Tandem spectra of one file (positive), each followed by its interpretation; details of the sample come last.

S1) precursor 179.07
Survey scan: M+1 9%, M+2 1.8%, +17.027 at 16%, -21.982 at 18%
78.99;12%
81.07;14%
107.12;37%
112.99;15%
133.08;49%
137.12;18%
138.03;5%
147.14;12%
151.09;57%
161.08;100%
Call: Tentative composition C10H11O3+. This spectrum alone may not be enough to confirm it. Retention 6.9 min. CE 35.

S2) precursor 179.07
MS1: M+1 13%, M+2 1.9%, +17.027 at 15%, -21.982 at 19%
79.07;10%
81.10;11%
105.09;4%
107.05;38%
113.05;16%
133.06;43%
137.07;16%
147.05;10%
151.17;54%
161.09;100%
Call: Tentative composition C10H11O3+. This spectrum alone may not be enough to confirm it. Retention 7.0 min. CE 35.

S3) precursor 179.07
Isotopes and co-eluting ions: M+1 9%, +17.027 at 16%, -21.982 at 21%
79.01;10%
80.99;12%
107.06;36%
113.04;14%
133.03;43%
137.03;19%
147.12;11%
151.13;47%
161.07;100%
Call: Tentative composition C10H11O3+. This spectrum alone may not be enough to confirm it. Retention 7.1 min. CE 35.

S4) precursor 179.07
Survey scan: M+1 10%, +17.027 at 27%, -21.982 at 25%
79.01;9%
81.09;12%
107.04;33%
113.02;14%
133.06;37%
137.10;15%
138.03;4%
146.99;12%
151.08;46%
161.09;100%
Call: Tentative composition C10H11O3+. This spectrum alone may not be enough to confirm it. Retention 7.2 min. CE 35.

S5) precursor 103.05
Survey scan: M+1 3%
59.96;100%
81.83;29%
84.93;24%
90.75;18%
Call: Tentative composition C3H7N2O2+. This spectrum alone may not be enough to confirm it. Retention 7.4 min. CE 35.

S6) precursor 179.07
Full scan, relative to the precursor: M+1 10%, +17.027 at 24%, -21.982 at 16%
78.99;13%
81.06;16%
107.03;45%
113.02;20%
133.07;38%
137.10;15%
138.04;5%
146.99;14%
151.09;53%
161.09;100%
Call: Tentative composition C10H11O3+. This spectrum alone may not be enough to confirm it. Retention 8.0 min. CE 35.

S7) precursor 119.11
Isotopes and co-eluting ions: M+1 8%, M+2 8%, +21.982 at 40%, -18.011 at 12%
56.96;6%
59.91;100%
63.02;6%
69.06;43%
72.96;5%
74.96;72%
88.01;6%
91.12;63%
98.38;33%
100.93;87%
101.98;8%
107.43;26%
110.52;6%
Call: Tentative composition C6H15O2+. This spectrum alone may not be enough to confirm it. Retention 8.1 min. CE 35.

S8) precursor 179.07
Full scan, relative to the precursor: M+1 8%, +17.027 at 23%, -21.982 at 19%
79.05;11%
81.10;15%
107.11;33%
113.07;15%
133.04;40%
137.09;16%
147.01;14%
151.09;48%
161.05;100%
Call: Tentative composition C10H11O3+. This spectrum alone may not be enough to confirm it. Retention 8.1 min. CE 35.

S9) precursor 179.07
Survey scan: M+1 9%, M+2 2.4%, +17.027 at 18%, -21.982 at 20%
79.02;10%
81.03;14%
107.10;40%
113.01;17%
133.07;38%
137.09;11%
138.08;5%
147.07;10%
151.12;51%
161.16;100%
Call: Tentative composition C10H11O3+. This spectrum alone may not be enough to confirm it. Retention 8.2 min. CE 35.

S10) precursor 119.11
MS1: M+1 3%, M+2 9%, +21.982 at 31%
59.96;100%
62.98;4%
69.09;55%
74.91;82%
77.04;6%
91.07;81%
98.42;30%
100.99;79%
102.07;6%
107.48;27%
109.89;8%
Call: Tentative composition C6H15O2+. This spectrum alone may not be enough to confirm it. Retention 8.2 min. CE 35.

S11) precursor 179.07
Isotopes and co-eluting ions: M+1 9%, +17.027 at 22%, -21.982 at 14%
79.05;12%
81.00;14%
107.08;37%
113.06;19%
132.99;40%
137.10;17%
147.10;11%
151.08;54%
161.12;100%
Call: Tentative composition C10H11O3+. This spectrum alone may not be enough to confirm it. Retention 8.3 min. CE 35.

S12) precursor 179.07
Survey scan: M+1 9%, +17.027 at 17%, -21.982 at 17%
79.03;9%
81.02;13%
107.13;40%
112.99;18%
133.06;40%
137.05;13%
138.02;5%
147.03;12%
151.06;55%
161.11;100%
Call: Tentative composition C10H11O3+. This spectrum alone may not be enough to confirm it. Retention 8.4 min. CE 35.

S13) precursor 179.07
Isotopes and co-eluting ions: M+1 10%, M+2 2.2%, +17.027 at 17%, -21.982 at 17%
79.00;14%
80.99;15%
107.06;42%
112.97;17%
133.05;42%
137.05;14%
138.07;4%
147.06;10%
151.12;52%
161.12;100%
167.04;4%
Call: Tentative composition C10H11O3+. This spectrum alone may not be enough to confirm it. Retention 8.5 min. CE 35.

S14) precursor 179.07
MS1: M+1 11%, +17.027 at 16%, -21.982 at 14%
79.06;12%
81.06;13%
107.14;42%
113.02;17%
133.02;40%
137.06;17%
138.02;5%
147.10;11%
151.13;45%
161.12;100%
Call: Tentative composition C10H11O3+. This spectrum alone may not be enough to confirm it. Retention 8.5 min. CE 35.

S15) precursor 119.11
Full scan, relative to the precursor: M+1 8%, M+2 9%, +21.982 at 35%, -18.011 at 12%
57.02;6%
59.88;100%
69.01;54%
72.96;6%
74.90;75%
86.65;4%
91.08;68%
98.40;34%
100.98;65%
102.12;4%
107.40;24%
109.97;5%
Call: Tentative composition C6H15O2+. This spectrum alone may not be enough to confirm it. Retention 8.5 min. CE 35.

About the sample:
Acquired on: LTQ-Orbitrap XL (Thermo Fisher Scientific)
Sample: blank or medium control
Data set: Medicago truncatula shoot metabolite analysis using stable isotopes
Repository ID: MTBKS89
